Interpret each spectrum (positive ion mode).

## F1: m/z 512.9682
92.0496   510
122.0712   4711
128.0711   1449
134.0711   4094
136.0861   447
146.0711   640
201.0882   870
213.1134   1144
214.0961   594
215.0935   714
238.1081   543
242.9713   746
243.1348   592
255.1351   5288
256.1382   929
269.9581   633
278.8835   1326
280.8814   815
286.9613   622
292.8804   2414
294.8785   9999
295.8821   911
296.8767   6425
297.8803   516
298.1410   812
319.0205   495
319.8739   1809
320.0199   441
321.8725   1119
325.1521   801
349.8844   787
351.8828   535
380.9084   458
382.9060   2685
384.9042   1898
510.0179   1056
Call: Low-mass fragments fit 146.0711 C8H8N3+, 134.0711 C7H8N3+, 128.0711 C6H10NO2+, 122.0712 C6H8N3+, 92.0496 C6H6N+. tR 422 s.

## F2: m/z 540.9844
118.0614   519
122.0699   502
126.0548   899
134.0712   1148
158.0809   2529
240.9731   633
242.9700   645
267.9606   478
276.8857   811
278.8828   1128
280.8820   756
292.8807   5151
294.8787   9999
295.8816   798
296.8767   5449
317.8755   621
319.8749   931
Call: Likely inorganic or metal-containing ion. tR 429 s.

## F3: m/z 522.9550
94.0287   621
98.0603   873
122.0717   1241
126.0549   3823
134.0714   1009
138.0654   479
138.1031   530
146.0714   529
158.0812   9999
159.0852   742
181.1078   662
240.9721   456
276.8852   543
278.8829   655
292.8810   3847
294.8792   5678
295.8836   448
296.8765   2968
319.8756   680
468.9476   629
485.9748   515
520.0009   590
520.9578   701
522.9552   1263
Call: Low-mass fragments fit 158.0812 C7H12NO3+, 146.0714 C8H8N3+, 134.0714 C7H8N3+, 126.0549 C6H8NO2+, 122.0717 C6H8N3+, 98.0603 C5H8NO+, 94.0287 C5H4NO+. tR 427 s.

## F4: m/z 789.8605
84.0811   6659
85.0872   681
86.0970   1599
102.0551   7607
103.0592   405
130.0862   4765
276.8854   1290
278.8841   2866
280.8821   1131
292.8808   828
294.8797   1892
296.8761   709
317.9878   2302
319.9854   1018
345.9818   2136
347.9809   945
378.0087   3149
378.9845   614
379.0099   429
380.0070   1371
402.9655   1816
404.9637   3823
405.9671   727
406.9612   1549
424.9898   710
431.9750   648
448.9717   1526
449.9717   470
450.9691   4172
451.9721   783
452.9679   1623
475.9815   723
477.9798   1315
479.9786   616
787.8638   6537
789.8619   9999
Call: Low-mass fragments fit 130.0862 C6H12NO2+, 102.0551 C4H8NO2+, 86.0970 C5H12N+, 84.0811 C5H10N+. Commonly read as 86.0970 (leucine or isoleucine immonium), 84.0811 (lysine or pipecolate immonium), though other structures fit. tR 420 s.

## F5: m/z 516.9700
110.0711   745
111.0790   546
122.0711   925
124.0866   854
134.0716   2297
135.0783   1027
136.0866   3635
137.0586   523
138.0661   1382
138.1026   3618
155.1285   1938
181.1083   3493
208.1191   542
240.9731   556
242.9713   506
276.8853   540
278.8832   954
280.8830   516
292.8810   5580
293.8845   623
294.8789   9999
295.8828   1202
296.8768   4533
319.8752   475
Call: Low-mass fragments fit 138.1026 C7H12N3+, 138.0661 C6H8N3O+, 136.0866 C7H10N3+, 134.0716 C7H8N3+, 124.0866 C6H10N3+, 122.0711 C6H8N3+, 110.0711 C5H8N3+. tR 418 s.

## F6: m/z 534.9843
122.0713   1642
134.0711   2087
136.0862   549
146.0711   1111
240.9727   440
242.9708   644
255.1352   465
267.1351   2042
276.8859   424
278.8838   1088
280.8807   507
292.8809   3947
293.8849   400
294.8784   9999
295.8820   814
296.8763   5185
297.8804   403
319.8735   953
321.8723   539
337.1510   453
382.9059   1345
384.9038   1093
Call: Likely inorganic or metal-containing ion. tR 424 s.

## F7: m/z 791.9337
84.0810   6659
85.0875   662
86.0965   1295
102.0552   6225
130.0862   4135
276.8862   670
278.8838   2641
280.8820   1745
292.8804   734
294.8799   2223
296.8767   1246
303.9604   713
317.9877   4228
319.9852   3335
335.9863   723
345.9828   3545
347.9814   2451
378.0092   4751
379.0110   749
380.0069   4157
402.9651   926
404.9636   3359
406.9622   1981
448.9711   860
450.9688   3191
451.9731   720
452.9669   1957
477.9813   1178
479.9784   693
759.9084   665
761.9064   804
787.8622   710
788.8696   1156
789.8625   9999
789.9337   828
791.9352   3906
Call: Low-mass fragments fit 130.0862 C6H12NO2+, 102.0552 C4H8NO2+, 86.0965 C5H12N+, 84.0810 C5H10N+. Commonly read as 84.0810 (lysine or pipecolate immonium), though other structures fit. tR 419 s.

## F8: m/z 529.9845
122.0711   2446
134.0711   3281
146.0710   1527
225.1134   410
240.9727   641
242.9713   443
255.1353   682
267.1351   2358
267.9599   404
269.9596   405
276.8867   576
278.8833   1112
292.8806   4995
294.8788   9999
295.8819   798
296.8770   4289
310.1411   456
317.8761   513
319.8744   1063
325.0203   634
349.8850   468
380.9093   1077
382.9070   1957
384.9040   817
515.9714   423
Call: Likely inorganic or metal-containing ion. tR 426 s.

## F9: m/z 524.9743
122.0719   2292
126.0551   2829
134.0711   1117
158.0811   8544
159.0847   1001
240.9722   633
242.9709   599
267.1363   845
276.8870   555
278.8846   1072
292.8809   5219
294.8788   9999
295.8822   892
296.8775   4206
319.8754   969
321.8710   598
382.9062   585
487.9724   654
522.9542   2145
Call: Likely inorganic or metal-containing ion. tR 427 s.

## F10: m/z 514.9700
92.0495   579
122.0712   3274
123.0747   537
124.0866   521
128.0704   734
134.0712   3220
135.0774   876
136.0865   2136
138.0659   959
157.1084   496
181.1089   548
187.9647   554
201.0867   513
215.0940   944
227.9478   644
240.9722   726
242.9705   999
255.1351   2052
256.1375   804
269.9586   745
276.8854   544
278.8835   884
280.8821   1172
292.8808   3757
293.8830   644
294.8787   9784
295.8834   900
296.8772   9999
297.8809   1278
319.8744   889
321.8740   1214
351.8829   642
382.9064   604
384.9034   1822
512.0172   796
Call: Low-mass fragments fit 138.0659 C6H8N3O+, 136.0865 C7H10N3+, 134.0712 C7H8N3+, 128.0704 C6H10NO2+, 124.0866 C6H10N3+, 122.0712 C6H8N3+, 92.0495 C6H6N+. tR 426 s.

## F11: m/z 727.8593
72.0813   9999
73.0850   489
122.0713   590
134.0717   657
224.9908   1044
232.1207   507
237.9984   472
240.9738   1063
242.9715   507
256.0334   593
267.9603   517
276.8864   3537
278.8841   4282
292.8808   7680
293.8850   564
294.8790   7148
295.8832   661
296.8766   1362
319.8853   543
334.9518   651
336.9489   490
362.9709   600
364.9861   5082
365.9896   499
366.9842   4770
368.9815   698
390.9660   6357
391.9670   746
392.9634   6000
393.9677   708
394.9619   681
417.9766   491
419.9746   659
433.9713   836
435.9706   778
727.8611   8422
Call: Low-mass fragments fit 122.0713 C6H8N3+, 72.0813 C4H10N+. tR 423 s.

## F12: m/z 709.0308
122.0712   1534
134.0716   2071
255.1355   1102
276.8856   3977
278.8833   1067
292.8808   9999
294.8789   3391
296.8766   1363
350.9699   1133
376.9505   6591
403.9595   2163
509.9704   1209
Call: Low-mass fragments fit 134.0716 C7H8N3+, 122.0712 C6H8N3+. tR 419 s.

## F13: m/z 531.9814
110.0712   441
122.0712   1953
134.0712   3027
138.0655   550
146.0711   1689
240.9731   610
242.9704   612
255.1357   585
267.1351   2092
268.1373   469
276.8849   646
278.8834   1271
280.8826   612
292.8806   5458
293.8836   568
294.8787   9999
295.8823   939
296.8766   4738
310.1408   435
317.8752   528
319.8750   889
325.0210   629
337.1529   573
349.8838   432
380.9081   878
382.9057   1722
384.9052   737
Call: Likely inorganic or metal-containing ion. tR 420 s.

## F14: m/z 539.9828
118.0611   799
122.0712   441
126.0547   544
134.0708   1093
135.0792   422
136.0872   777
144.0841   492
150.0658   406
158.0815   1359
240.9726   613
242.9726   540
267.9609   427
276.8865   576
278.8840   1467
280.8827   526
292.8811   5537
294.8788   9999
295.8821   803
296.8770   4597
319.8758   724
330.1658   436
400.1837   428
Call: Likely inorganic or metal-containing ion. tR 427 s.

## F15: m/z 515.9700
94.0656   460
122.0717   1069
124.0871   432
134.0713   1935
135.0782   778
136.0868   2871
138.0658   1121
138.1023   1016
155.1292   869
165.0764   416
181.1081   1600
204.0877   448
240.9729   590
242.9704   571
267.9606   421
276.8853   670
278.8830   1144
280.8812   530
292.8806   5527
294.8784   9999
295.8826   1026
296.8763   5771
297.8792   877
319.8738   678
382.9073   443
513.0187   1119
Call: Low-mass fragments fit 155.1292 C7H15N4+, 138.1023 C7H12N3+, 138.0658 C6H8N3O+, 136.0868 C7H10N3+, 134.0713 C7H8N3+, 122.0717 C6H8N3+. tR 420 s.

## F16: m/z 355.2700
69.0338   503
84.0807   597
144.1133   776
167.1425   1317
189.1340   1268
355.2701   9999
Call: C18H35N4O3+; most likely C18H34N4O3 as [M+H]+. No structure assigned. This scan alone may not settle the call. tR 420 s.
Peaks:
355.2701 = C18H35N4O3+ (precursor)
189.1340 = C7H17N4O2+ loss of C11H18O
167.1425 = C11H19O+ loss of C7H16N4O2
144.1133 = C6H14N3O+
84.0807 = C5H10N+
69.0338 = C4H5O+

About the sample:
Source: Aplysina (sponge)
Preparation in this study: Freeze-dried sponge tissue extracted in dichloromethane-methanol 1:1, resuspended in methanol; C18 reversed-phase UPLC, Bruker ImpactII Qq-TOF, positive ESI, data-dependent MS/MS.
Material: frozen sponge tissue
Extract: dichloromethane-methanol (1:1)
Setting: Florida Keys
Method: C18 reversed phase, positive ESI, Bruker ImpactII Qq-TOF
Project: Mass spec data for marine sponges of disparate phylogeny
